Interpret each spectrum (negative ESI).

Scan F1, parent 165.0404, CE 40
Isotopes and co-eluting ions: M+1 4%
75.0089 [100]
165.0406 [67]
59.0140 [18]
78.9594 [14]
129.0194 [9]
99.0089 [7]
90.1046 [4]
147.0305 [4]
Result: Likely Xylonic acid, O=C(O)C(O)C(O)C(O)CO (C5H10O6, [M-H]-). Likely class: Organooxygen compounds. Estimated probability 0.75. Retention 380 s.
Structure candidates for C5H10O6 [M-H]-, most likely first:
- Xylonic acid, O=C(O)C(O)C(O)C(O)CO (75%)
- other (25%)

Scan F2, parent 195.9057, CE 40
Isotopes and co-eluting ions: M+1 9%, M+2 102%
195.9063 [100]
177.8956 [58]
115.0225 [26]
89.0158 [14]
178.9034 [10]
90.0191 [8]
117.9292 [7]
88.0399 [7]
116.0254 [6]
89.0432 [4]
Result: Reads as inorganic or metal-containing ion. Estimated probability 0.80. Retention 380 s.

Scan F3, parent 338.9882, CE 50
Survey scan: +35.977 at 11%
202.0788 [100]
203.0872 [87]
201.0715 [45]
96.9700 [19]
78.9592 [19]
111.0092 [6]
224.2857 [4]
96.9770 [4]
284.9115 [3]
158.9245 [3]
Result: Ion formula probably C6H13O12P2-. Much of the strong signal is not assigned to this ion. Retention 381 s.

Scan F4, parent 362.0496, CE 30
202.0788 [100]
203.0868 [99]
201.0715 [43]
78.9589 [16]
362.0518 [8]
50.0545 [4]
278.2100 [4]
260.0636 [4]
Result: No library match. Ranked ion formulas (unconfirmed): C20H12NO4S- 0.13. Retention 381 s.

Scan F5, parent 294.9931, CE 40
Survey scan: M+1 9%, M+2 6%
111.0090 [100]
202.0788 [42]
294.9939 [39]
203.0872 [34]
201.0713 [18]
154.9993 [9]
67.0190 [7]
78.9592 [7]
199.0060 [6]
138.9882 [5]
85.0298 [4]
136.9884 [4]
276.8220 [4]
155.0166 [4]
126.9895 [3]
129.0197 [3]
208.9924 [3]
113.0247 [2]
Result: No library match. No formula scored well. Low-mass fragments fit 111.0090 C5H3O3-, 67.0190 C4H3O-. Retention 381 s.

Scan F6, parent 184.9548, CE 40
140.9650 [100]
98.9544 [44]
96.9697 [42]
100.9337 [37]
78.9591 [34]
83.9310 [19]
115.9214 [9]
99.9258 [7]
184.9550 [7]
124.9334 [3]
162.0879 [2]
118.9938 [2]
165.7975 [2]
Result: Reads as inorganic or metal-containing ion. Estimated probability 0.80. Retention 381 s.

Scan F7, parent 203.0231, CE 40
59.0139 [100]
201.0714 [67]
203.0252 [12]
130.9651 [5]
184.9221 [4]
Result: Reads as inorganic or metal-containing ion. This scan alone may not settle the call. Estimated probability 0.78. The spectrum may be mixed. Retention 382 s.

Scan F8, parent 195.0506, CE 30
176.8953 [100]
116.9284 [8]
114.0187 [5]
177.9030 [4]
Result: Ion formula probably C6H11O7-. The spectrum may be mixed. Retention 383 s.

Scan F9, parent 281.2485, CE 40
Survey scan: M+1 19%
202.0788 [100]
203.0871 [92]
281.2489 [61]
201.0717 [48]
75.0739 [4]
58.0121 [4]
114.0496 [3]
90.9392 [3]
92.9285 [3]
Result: Ion formula C18H33O2-; adduct and structure open. Much of the strong signal is not assigned to this ion. Retention 383 s.

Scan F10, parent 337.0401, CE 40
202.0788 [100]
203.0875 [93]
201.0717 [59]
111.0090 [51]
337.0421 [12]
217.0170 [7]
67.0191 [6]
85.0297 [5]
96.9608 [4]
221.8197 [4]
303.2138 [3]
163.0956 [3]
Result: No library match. No formula scored well. Low-mass fragments fit 111.0090 C5H3O3-, 67.0191 C4H3O-. Retention 384 s.

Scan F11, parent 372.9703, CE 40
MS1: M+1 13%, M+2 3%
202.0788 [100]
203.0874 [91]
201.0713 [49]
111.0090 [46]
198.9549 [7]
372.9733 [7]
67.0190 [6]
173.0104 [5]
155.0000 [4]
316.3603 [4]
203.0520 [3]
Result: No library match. No formula scored well. Low-mass fragments fit 111.0090 C5H3O3-, 67.0190 C4H3O-. Retention 384 s.

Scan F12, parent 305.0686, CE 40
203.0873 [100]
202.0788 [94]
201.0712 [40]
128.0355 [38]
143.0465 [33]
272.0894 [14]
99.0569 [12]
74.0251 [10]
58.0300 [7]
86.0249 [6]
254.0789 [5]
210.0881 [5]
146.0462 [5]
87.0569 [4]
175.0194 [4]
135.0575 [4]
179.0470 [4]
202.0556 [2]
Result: Reads as multiply charged ion. Another ion of the same compound would help confirm this. Estimated probability 0.90. Retention 384 s.

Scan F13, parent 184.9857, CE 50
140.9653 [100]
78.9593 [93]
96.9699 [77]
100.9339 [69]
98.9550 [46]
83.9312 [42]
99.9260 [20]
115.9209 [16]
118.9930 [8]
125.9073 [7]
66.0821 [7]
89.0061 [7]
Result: C3H6O7P-; most likely C3H7O7P as [M-H]-. No structure assigned. Much of the strong signal is not assigned to this ion. The spectrum may be mixed. Retention 384 s.

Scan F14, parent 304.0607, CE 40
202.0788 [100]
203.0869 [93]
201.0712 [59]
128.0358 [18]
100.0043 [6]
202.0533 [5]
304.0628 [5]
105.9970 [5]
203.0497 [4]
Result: C10H14N3O6S-; most likely C10H15N3O6S as [M-H]-. No structure assigned. Likely class: Carboxylic acids and derivatives. This scan alone may not settle the call. Estimated probability 0.88. Retention 384 s.

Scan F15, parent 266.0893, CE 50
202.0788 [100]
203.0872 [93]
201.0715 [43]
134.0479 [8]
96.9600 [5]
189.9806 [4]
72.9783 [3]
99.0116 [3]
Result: Ion formula probably C10H12N5O4-. Much of the strong signal is not assigned to this ion. Retention 384 s.

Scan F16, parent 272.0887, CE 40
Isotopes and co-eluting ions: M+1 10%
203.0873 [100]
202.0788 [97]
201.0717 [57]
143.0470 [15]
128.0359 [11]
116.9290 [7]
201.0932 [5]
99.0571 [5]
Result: Ion formula C10H14N3O6-; adduct and structure open. This scan alone may not settle the call. Much of the strong signal is not assigned to this ion. Retention 385 s.

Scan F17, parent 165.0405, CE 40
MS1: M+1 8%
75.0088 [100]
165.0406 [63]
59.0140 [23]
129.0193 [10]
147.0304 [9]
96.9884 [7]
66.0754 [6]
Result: [M-H]- of C5H10O6; best candidate, uncertain: Xylonic acid, O=C(O)C(O)C(O)C(O)CO. Estimated probability 0.55. Retention 385 s.
Structure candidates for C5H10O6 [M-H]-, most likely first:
- Xylonic acid, O=C(O)C(O)C(O)C(O)CO (55%)
- other (45%)

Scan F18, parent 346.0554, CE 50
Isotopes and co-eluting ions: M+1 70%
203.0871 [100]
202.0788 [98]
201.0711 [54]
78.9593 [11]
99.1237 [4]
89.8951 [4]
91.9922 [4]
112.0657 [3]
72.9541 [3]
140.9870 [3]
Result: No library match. No formula scored well. Retention 385 s.

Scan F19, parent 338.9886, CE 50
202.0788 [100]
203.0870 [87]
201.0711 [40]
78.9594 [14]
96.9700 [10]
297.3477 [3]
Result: Ion formula probably C6H13O12P2-. Much of the strong signal is not assigned to this ion. Retention 386 s.

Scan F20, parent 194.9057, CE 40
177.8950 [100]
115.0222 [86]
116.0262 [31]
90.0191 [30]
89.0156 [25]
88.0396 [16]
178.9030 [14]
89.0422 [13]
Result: Reads as inorganic or metal-containing ion. This scan alone may not settle the call. Estimated probability 0.78. Retention 386 s.

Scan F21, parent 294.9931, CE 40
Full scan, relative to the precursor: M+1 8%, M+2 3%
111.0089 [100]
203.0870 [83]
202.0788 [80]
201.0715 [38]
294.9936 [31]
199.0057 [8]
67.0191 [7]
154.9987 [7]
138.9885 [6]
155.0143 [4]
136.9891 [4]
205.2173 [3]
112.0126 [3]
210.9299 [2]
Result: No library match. No formula scored well. Low-mass fragments fit 111.0089 C5H3O3-, 67.0191 C4H3O-. Retention 386 s.

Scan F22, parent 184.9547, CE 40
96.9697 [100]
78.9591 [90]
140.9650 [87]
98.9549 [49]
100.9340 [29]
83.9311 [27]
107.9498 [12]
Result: Reads as inorganic or metal-containing ion. Estimated probability 0.80. The spectrum may be mixed. Retention 387 s.

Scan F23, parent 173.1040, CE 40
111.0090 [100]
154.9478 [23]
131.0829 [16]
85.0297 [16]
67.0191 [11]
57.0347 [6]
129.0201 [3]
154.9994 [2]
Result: Ion formula probably C6H13N4O2-. This scan alone may not settle the call. Much of the strong signal is not assigned to this ion. The spectrum may be mixed. Retention 387 s.

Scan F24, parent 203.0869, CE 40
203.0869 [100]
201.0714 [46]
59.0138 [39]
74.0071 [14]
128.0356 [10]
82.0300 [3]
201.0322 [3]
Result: Ion formula C8H17N2P2-; adduct and structure open. Possibly formed in the source. The spectrum may be mixed. Retention 387 s.

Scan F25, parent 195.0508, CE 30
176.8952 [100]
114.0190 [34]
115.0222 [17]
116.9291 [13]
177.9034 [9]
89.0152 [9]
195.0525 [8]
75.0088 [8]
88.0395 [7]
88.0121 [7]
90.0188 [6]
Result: Ion formula probably C6H11O7-. The spectrum may be mixed. Retention 388 s.

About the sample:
Mass spectrometer: Thermo Orbitrap Exploris 120
This injection: run type: pooled QC; material: Colon; chromatography: HILIC; Premier ZHILIC column (2.1 × 100 mm, 1.7 μm)
Dataset: In Vivo Metabolic Flux Analysis of Glycolysis and the Pentose Phosphate Pathway Using U-¹³C-Glucose Stable Isotope Tracing
